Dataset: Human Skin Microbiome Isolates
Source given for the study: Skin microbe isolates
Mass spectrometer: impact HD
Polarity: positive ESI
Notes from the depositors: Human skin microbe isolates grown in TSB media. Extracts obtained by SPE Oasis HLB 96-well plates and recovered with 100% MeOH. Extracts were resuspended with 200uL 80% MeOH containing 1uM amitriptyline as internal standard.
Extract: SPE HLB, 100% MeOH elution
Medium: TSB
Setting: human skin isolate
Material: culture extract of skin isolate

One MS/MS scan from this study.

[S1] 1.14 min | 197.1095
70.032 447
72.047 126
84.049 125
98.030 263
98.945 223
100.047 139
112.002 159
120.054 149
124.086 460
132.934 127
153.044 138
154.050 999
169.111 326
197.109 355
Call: Unknown.
